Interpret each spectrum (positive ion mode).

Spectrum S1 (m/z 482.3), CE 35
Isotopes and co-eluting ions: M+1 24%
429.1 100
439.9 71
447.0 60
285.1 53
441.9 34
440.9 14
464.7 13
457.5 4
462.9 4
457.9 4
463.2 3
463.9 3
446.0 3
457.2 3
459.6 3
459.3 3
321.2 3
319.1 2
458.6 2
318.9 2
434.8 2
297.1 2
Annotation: Best ion formula, uncertain: C21H40NO11+. This spectrum alone may not be enough to confirm it. tR 35.8 min.

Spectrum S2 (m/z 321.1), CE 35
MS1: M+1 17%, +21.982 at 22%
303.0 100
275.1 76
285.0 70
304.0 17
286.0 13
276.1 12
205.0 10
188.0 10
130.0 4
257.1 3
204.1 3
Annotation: Best ion formula, uncertain: C15H17N2O6+. This spectrum alone may not be enough to confirm it. tR 35.9 min.

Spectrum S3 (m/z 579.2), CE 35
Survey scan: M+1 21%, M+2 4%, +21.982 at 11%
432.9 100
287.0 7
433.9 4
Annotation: Ion formula C27H31O14+; adduct and structure open. A better scan would help confirm this. tR 36.6 min.

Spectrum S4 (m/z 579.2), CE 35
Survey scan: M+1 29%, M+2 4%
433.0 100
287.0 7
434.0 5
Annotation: Ion formula C27H31O14+; adduct and structure open. A better scan would help confirm this. tR 37.0 min.

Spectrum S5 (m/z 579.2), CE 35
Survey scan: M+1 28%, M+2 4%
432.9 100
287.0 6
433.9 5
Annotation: Ion formula C27H31O14+; adduct and structure open. A better scan would help confirm this. tR 36.7 min.

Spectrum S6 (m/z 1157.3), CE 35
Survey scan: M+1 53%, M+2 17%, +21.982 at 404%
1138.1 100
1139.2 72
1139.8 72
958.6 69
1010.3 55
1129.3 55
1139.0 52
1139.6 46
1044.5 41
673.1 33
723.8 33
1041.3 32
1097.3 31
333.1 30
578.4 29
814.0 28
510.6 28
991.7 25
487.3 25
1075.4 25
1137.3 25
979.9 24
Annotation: Ion formula C54H61O28+; adduct and structure open. Another ion of the same compound would help confirm this. tR 36.8 min.

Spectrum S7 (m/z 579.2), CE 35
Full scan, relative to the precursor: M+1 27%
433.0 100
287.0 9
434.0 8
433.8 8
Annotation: Ion formula C27H31O14+; adduct and structure open. A better scan would help confirm this. tR 36.9 min.

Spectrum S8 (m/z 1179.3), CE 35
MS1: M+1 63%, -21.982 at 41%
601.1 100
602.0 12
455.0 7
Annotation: Ion formula C54H60NaO28+; adduct and structure open. Another ion of the same compound would help confirm this. tR 36.9 min.

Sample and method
Species named by the depositors: Lotus japonicus
Mass spectrometer: LTQ-FT (Thermo Fisher Scientific)
This injection: organism: Lotus japonicus; tissue: stem; ecotype: B-129
Study: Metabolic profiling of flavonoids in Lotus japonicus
